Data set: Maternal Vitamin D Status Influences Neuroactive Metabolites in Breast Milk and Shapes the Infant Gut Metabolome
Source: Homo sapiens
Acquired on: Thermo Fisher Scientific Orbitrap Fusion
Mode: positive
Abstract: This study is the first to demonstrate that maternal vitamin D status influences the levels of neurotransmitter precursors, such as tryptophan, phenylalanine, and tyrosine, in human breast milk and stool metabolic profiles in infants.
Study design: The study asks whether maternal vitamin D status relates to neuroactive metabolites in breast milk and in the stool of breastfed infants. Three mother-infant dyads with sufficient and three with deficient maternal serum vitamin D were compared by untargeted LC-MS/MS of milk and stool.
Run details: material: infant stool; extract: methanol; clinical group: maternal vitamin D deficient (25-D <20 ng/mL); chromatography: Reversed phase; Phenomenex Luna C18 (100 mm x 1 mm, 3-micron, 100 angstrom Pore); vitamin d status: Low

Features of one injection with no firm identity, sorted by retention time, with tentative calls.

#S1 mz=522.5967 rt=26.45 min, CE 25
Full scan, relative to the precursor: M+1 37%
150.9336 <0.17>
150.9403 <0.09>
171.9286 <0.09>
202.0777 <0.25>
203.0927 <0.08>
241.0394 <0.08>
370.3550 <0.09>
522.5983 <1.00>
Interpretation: Best ion formula, uncertain: C36H76N+.

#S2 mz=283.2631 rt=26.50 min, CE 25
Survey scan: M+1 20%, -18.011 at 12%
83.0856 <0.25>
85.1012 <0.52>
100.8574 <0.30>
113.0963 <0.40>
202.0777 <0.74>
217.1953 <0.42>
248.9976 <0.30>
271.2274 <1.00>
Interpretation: C18H35O2+; most likely C18H34O2 as [M+H]+. No structure assigned. Some main peaks are unassigned, so the spectrum may be mixed.

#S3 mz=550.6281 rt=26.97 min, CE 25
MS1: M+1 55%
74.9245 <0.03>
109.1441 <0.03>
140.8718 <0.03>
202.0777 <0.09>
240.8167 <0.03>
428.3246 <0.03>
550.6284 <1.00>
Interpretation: Best ion formula, uncertain: C38H80N+.

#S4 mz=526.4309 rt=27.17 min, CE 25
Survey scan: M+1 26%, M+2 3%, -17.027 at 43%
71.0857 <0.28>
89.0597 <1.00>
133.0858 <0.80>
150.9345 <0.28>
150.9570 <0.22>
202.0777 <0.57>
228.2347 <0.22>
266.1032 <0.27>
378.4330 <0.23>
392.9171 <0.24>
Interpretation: Best ion formula, uncertain: C27H60NO8+. Estimated probability 0.59.
Ranked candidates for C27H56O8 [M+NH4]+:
- CCCCCCCCCCCCCOCCOCCOCCOCCOCCOCCOCCO: 11%
- CCCCCCCCOCCOCCOCCOCCOCCOCCOCCOCC(C)CC: 3%
- CCCCCCCCOCCOCCOCCOCCOCCOCCOCCOCCCCC: 3%
- not listed: 83%
Peaks:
- 71.0857: C5H11+

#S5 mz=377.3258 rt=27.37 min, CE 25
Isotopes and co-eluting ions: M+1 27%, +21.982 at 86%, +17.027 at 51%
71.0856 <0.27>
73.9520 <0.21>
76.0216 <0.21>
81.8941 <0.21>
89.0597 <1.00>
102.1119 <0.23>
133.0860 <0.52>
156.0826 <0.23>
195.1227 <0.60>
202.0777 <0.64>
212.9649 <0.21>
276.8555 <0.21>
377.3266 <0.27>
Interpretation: Best ion formula, uncertain: C21H45O5+. Estimated probability 0.58.
Ranked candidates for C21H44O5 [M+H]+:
- 2-[2-[2-(2-tridecoxyethoxy)ethoxy]ethoxy]ethanol, CCCCCCCCCCCCCOCCOCCOCCOCCO: 39%
- not listed: 61%
Peaks:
- 71.0856: C5H11+
- 195.1227: C8H19O5+
- 377.3266: precursor

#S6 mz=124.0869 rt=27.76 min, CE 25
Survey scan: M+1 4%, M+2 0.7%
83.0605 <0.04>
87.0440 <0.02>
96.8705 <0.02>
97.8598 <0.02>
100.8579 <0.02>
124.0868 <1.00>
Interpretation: Best ion formula, uncertain: C6H10N3+.

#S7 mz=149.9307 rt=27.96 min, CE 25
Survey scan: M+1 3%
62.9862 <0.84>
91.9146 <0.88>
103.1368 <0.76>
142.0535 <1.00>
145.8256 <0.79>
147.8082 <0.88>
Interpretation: Likely inorganic or metal-containing ion. Estimated probability 0.65.

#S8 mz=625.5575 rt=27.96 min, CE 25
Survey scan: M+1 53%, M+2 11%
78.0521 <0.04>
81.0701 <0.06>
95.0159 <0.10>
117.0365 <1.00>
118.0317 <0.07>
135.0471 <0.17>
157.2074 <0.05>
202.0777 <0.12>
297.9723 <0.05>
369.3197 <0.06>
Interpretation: Fragments with one fitting formula: 81.0701 C6H9+. Formula candidates: C39H77O3S+, score 0.09.
